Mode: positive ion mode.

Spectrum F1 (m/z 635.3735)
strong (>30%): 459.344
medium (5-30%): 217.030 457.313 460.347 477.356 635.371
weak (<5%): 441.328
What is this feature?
C33H56NaO10+; most likely C33H56O10 as [M+Na]+. No structure assigned. Likely class: Steroids and steroid derivatives. Estimated probability 0.88. It comes off at 5.2 min.
Structure candidates for C33H56O10 [M+Na]+, most likely first: cholestane-3,7,12,25-tetrol-3-glucuronide, CC(CCCC(C)(C)O)C1CCC2C3C(O)CC4CC(OC5OC(C(=O)O)C(O)C(O)C5O)CCC4(C)C3CC(O)C12C (0.17); CC(C)CC(CC(C)C1CCC2C3C(O)CC4CC(O)CCC4(C)C3CC(O)C12C)OC1OC(C(=O)O)C(O)C(O)C1O (0.03); not listed (0.80)
Peak formulas, by exact mass: 459.344 = C27H48NaO4+ loss of C6H8O6; 635.371 = precursor

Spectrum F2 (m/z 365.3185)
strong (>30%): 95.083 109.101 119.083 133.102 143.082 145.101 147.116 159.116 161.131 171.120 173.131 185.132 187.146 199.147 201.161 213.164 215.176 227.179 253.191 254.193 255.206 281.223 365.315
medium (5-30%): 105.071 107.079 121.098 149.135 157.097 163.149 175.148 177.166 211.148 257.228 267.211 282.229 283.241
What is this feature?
By mass alone: 163.149 C12H19+, 145.101 C11H13+, 133.102 C10H13+, 109.101 C8H13+. Ranked ion formulas (unconfirmed): C27H41+ (score 0.36, explains 59%). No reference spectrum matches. It comes off at 5.4 min.

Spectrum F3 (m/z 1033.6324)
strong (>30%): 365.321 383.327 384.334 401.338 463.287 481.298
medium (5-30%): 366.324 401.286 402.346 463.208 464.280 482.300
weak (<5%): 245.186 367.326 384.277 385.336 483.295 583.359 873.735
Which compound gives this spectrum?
Tentative composition C54H97O14S2+. Estimated probability 0.57. It comes off at 5.4 min.
Peak formulas, by exact mass: 383.327 = C27H43O+; 401.338 = C27H45O2+

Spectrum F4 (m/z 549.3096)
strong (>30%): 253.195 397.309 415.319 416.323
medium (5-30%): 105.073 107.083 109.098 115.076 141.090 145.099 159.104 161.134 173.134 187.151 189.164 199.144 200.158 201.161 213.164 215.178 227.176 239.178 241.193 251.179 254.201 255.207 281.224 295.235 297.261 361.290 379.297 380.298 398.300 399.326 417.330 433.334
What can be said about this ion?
C27H49O9S+; most likely C27H48O9S as [M+H]+. No structure assigned. Some main peaks are unassigned, so the spectrum may be mixed. It comes off at 5.5 min.

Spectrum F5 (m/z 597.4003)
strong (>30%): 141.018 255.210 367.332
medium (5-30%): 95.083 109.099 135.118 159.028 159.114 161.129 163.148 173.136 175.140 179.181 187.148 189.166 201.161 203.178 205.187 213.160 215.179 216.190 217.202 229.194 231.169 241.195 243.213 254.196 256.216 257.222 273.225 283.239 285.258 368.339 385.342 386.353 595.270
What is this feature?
Tentative composition C33H57O9+. This ion alone may not settle the call. Estimated probability 0.87. It comes off at 5.7 min.
Peak formulas, by exact mass: 141.018 = C6H5O4+; 159.028 = C6H7O5+; 163.148 = C12H19+; 187.148 = C14H19+; 203.178 = C15H23+; 215.179 = C16H23+; 229.194 = C17H25+; 241.195 = C18H25+; 255.210 = C19H27+; 283.239 = C21H31+; 285.258 = C21H33+; 367.332 = C27H43+

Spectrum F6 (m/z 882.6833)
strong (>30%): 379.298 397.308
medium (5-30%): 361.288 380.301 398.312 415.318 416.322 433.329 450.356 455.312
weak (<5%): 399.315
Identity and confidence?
C54H92NO8+; most likely C27H44O4 as [2M+NH4]+. No structure assigned. Likely class: Steroids and steroid derivatives. This ion alone may not settle the call. Estimated probability 0.82. It comes off at 6.0 min.
Peak formulas, by exact mass: 361.288 = C27H37+; 379.298 = C27H39O+; 397.308 = C27H41O2+; 415.318 = C27H43O3+; 433.329 = C27H45O4+; 450.356 = C27H48NO4+; 455.312 = C29H43O4+

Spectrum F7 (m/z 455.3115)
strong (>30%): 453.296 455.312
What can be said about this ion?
Tentative composition C27H44NaO4+. This ion alone may not settle the call. It comes off at 6.0 min.

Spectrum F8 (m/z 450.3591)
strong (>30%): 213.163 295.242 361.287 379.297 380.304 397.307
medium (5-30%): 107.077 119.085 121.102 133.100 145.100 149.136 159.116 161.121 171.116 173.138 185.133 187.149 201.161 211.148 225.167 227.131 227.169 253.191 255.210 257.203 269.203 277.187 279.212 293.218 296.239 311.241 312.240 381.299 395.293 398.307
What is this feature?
Ion formula C27H48NO4+; adduct and structure open. A better scan would help confirm this. Estimated probability 0.97. It comes off at 6.1 min.
Structure candidates for C27H44O4 [M+NH4]+, most likely first: Calcitetrol, C=C1C(=CC=C2CCCC3(C)C2CCC3C(C)CCC(O)C(C)(C)O)CC(O)CC1O (0.18); 1alpha,23S,25-trihydroxycholecalciferol, C=C1C(=CC=C2CCCC3(C)C2CCC3C(C)CC(O)CC(C)(C)O)CC(O)CC1O (0.04); not listed (0.78)
Peak formulas, by exact mass: 119.085 = C9H11+; 121.102 = C9H13+; 133.100 = C10H13+; 145.100 = C11H13+; 159.116 = C12H15+; 171.116 = C13H15+; 185.133 = C14H17+; 187.149 = C14H19+; 211.148 = C16H19+; 213.163 = C16H21+; 361.287 = C27H37+ loss of H11NO4; 379.297 = C27H39O+ loss of H9NO3; 397.307 = C27H41O2+ loss of 2 H2O + NH3; 398.307 = C26H40NO2+ loss of CH8O2

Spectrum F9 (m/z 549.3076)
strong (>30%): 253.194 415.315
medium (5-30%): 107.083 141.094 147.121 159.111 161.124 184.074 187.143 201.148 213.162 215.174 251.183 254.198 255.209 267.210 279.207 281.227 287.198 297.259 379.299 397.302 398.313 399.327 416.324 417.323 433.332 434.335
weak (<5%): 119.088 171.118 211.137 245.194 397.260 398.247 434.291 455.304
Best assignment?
C27H49O9S+; most likely C27H48O9S as [M+H]+. No structure assigned. Some main peaks are unassigned, so the spectrum may be mixed. It comes off at 6.1 min.

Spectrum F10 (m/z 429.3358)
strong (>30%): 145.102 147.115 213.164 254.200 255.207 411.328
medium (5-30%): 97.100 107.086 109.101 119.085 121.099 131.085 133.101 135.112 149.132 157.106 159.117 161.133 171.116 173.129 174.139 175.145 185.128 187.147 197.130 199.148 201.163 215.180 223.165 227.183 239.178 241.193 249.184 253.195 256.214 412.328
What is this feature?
Ion formula C28H45O3+; adduct and structure open. Likely class: Steroids and steroid derivatives. Estimated probability 1.00. It comes off at 6.2 min.
Peak formulas, by exact mass: 97.100 = C7H13+; 107.086 = C8H11+; 109.101 = C8H13+; 119.085 = C9H11+; 131.085 = C10H11+; 133.101 = C10H13+; 145.102 = C11H13+; 149.132 = C11H17+; 159.117 = C12H15+; 161.133 = C12H17+; 171.116 = C13H15+; 187.147 = C14H19+; 199.148 = C15H19+; 201.163 = C15H21+; 213.164 = C16H21+; 215.180 = C16H23+; 239.178 = C18H23+ loss of C10H22O3; 241.193 = C18H25+ loss of C10H20O3; 249.184 = C16H25O2+ loss of C12H20O; 253.195 = C19H25+ loss of C9H20O3; 411.328 = C28H43O2+ loss of H2O

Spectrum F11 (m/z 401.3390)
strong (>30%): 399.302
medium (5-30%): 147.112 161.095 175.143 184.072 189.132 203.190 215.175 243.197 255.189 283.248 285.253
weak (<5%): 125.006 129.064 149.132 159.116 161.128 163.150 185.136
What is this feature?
Ion formula C27H45O2+; adduct and structure open. A better scan would help confirm this. Some main peaks are unassigned, so the spectrum may be mixed. It comes off at 6.8 min.

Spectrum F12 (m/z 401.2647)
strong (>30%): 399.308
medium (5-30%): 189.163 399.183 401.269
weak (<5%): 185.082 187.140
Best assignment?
Tentative composition C25H37O4+. A better scan would help confirm this. Some main peaks are unassigned, so the spectrum may be mixed. It comes off at 6.9 min.

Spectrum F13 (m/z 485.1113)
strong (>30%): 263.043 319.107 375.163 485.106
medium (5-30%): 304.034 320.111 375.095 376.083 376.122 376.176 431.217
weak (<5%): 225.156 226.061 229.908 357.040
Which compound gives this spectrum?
Tentative composition C23H21F3N2NaO3S+. This ion alone may not settle the call. It comes off at 7.1 min.

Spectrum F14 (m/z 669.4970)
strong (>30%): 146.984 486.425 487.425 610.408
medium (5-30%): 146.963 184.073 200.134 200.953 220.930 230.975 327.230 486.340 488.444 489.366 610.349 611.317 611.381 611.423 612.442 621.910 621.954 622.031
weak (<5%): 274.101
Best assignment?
C35H71N2NaO6P+; most likely C35H71N2O6P as [M+Na]+. No structure assigned. Likely class: Sphingolipids. A better scan would help confirm this. Estimated probability 0.90. It comes off at 7.3 min.
Peak formulas, by exact mass: 146.984 = C4H4O4P+

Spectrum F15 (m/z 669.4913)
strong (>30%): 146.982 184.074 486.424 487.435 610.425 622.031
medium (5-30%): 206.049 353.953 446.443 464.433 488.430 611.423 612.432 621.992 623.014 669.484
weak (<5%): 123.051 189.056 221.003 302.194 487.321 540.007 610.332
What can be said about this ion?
C35H71N2NaO6P+; most likely C35H71N2O6P as [M+Na]+. No structure assigned. Likely class: Sphingolipids. A better scan would help confirm this. Estimated probability 0.90. It comes off at 7.5 min.
Peak formulas, by exact mass: 146.982 = C2H5NaO4P+; 487.321 = C26H48O6P+ loss of C9H23N2Na; 610.425 = C32H62NNaO6P+ loss of C3H9N; 612.432 = C32H64NNaO6P+ loss of C3H7N

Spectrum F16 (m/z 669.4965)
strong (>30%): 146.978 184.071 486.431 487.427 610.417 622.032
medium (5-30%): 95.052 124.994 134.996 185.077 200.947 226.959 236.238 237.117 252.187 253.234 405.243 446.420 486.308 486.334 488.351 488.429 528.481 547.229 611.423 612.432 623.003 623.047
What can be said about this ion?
Ion formula C35H71N2NaO6P+; adduct and structure open. Likely class: Sphingolipids. A better scan would help confirm this. Estimated probability 0.93. It comes off at 7.5 min.
Peak formulas, by exact mass: 124.994 = C2H2N2NaO3+; 236.238 = C16H30N+; 405.243 = C20H38O6P+; 610.417 = C32H62NNaO6P+ loss of C3H9N; 612.432 = C32H64NNaO6P+ loss of C3H7N

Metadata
Source given for the study: animalia
MS platform: maXis
Preparation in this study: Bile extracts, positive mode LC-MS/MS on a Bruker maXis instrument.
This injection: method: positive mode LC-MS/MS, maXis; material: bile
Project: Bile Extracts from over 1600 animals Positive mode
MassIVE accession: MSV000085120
